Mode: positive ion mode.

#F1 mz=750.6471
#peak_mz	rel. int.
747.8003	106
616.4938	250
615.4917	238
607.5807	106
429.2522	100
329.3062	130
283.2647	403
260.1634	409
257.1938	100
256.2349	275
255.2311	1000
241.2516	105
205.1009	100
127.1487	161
By mass alone: 127.1487 C9H19+. Eluted at 11.6 min.

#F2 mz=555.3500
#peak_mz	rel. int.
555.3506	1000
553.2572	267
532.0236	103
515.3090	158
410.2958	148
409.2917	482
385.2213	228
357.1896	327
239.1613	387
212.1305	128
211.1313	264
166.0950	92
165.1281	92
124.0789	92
Neutral losses: C6H10O4 to 409.2917. Main product ions: 239.1613 C12H24NaO3+, 165.1281 C11H17O+. Best ion formula, uncertain: C28H52NaO9+. Eluted at 7.4 min.

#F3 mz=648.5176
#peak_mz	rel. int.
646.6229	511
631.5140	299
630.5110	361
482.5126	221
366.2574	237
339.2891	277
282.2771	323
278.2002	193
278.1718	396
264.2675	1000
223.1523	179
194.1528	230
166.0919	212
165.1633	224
Best ion formula, uncertain: C39H70NO6+. Eluted at 10.1 min.

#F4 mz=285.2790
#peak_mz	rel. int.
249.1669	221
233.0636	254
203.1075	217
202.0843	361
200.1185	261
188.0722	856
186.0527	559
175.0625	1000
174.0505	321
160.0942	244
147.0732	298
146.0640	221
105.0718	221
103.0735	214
Best ion formula, uncertain: C18H37O2+. Much of the strong signal is not assigned to this ion. Eluted at 8.8 min.

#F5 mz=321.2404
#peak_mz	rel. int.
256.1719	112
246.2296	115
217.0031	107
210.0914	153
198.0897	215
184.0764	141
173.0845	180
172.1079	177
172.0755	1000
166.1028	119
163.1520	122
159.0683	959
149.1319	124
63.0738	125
Best ion formula, uncertain: C20H33O3+. This spectrum alone may not be enough to confirm it. Much of the strong signal is not assigned to this ion. Eluted at 6.4 min.

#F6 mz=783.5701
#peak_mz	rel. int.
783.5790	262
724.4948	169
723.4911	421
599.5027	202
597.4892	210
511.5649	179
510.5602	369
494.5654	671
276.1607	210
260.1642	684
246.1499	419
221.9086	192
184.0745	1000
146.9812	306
Tentatively the lipid PC 36:4 (C44H80NO8P, [M+H]+). The selected precursor is its M+1 isotope peak. Eluted at 10.5 min.

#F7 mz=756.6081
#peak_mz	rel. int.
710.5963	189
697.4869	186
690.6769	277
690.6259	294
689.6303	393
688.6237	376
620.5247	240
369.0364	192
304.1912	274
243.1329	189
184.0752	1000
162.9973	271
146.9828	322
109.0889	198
Unknown. Eluted at 12.1 min.

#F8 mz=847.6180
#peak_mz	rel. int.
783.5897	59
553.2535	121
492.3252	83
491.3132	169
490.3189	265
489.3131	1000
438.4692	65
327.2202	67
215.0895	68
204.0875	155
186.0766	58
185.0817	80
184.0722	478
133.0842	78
Best ion formula, uncertain: C45H88N2O10P+. Eluted at 8.3 min.

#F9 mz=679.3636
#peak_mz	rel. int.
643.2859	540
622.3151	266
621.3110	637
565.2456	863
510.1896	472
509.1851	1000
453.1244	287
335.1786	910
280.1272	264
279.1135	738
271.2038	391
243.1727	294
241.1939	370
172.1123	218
By mass alone: 172.1123 C12H14N+. Eluted at 8.9 min.

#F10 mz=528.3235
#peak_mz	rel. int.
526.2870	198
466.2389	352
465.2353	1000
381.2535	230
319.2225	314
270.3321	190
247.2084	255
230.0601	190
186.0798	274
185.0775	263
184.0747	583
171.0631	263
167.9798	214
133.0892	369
No confident match or formula. Eluted at 6.8 min.

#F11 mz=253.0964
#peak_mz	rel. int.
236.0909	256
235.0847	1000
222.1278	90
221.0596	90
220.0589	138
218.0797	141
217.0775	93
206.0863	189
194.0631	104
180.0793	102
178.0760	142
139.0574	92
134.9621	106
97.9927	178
Neutral losses: H2O to 235.0847. Candidate ion formulas, none certain: C7H17N4O4S+ (score 0.21, explains 49%). Eluted at 4.2 min.

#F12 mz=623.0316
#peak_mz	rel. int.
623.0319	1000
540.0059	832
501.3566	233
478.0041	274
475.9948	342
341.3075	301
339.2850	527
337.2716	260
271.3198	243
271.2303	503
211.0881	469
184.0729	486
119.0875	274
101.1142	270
No confident match or formula. Eluted at 8.0 min.

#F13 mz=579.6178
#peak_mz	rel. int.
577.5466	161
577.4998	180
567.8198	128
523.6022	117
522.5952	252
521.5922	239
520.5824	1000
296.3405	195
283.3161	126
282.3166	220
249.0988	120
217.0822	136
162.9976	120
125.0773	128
Candidate ion formulas, none certain: C38H79N2O+ (score 0.12, explains 38%). Eluted at 12.1 min.

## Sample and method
Source given for the study: Pseudomonas aeruginosa group
Instrument: maXis
Setting: pH 8
Material: sputum culture in artificial CF medium
Health: cystic fibrosis
Data set: WinCF pH Experiments
Repository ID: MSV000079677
